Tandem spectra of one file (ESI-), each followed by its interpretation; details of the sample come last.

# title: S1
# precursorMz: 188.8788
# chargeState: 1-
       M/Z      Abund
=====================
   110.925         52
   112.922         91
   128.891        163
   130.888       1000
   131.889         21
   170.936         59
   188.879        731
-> Likely inorganic or metal-containing ion. Estimated probability 0.80. tR 10.9 min. Collision energy 35.

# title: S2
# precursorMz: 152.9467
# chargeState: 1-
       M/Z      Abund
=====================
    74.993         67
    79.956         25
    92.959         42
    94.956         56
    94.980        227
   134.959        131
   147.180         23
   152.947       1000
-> Likely inorganic or metal-containing ion. Estimated probability 0.80. tR 11.1 min. Collision energy 35.

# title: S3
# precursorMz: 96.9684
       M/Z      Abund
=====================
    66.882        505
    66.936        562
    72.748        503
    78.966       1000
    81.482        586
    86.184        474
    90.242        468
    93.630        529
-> Likely inorganic or metal-containing ion. A better scan would help confirm this. Estimated probability 0.78. tR 10.8 min. Collision energy 35.

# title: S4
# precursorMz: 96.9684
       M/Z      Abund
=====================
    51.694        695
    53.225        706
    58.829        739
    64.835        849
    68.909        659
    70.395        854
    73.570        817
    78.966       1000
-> Likely inorganic or metal-containing ion. A better scan would help confirm this. Estimated probability 0.78. tR 11.0 min. Collision energy 35.

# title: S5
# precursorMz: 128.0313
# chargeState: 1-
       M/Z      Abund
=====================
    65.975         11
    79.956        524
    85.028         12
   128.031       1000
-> Likely inorganic or metal-containing ion. Estimated probability 0.80. tR 11.3 min. Collision energy 35.

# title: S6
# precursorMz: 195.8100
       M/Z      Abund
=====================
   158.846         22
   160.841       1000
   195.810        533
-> Likely inorganic or metal-containing ion. A better scan would help confirm this. Estimated probability 0.78. tR 11.0 min. Collision energy 35.

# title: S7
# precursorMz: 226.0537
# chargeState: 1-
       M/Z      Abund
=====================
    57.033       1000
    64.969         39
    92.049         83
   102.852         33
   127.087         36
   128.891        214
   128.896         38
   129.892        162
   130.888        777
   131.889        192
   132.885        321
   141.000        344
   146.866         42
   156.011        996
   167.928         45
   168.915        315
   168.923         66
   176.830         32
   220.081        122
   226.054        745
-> Tentative composition C10H12NO3S-. tR 11.0 min. Collision energy 35.

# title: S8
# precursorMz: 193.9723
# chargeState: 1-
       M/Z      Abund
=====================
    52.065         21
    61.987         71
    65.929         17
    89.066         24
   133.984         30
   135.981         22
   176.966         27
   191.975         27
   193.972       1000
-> Likely inorganic or metal-containing ion. Estimated probability 0.65. tR 11.3 min. Collision energy 35.

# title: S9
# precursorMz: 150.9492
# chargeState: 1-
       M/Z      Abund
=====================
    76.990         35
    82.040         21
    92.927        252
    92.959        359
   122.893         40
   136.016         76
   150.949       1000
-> Likely inorganic or metal-containing ion. Estimated probability 0.80. tR 10.8 min. Collision energy 35.

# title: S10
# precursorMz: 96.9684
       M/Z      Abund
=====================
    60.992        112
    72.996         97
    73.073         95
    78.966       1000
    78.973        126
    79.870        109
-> Likely inorganic or metal-containing ion. Estimated probability 0.80. tR 11.2 min. Collision energy 35.

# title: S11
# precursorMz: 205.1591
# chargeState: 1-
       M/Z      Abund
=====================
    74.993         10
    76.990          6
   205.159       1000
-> Likely inorganic or metal-containing ion. A better scan would help confirm this. Estimated probability 0.78. tR 11.2 min. Collision energy 35.

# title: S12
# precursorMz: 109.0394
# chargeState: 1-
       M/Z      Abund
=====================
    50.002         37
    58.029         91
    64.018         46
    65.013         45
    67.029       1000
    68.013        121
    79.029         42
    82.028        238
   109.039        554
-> Losses from the precursor: HCN to 82.028, C2H2O to 67.029. No formula scored well. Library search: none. tR 11.2 min. Collision energy 35.

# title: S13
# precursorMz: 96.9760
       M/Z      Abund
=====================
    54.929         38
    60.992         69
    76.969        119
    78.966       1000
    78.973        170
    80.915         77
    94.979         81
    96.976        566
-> Likely inorganic or metal-containing ion. Estimated probability 0.80. The spectrum may be mixed. tR 11.3 min. Collision energy 35.

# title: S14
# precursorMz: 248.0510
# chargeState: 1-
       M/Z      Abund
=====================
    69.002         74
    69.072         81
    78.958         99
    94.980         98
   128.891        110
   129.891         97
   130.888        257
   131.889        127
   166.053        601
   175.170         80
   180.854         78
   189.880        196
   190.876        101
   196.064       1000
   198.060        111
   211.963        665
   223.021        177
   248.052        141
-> Likely inorganic or metal-containing ion. Estimated probability 0.80. tR 10.8 min. Collision energy 35.

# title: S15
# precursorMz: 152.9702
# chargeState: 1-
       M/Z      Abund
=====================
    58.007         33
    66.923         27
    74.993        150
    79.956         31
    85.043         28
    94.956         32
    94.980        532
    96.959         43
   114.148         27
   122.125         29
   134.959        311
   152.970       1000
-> Likely inorganic or metal-containing ion. Estimated probability 0.80. tR 11.3 min. Collision energy 35.

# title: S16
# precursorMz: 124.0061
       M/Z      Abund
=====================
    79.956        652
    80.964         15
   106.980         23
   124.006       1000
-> Likely inorganic or metal-containing ion. Estimated probability 0.80. tR 11.3 min. Collision energy 35.

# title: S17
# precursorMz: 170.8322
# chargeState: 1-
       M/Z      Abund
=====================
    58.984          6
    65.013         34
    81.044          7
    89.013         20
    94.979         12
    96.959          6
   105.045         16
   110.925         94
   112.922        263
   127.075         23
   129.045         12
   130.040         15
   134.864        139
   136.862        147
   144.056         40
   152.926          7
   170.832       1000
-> Likely inorganic or metal-containing ion. Estimated probability 0.80. tR 11.0 min. Collision energy 35.

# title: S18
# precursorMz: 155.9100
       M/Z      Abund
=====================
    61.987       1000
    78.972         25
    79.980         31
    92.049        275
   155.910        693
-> Likely inorganic or metal-containing ion. Estimated probability 0.80. tR 10.8 min. Collision energy 35.

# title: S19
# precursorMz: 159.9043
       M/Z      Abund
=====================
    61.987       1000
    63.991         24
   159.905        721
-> Likely inorganic or metal-containing ion. Estimated probability 0.80. tR 11.0 min. Collision energy 35.

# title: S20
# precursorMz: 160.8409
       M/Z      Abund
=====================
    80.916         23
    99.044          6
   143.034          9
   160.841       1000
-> Likely inorganic or metal-containing ion. A better scan would help confirm this. Estimated probability 0.78. tR 11.1 min. Collision energy 35.

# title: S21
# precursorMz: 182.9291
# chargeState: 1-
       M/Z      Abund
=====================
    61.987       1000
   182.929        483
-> Likely inorganic or metal-containing ion. A better scan would help confirm this. Estimated probability 0.78. tR 11.0 min. Collision energy 35.

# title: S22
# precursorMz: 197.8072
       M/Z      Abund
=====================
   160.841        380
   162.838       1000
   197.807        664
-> Likely inorganic or metal-containing ion. A better scan would help confirm this. Estimated probability 0.78. tR 11.1 min. Collision energy 35.

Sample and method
Acquired on: Q Exactive
Preparation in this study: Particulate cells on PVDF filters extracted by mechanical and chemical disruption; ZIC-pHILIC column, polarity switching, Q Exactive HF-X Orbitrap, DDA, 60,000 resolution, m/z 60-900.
Sample: material: marine particulate matter on filter; latitude and longitude as deposited: 48.15 N, 123.01 W; setting: Puget Sound seawater, 8 m depth, summer; time: 0 hours; treatment: unamended control (no labelled homarine); method: HILIC negative mode DDA
Title: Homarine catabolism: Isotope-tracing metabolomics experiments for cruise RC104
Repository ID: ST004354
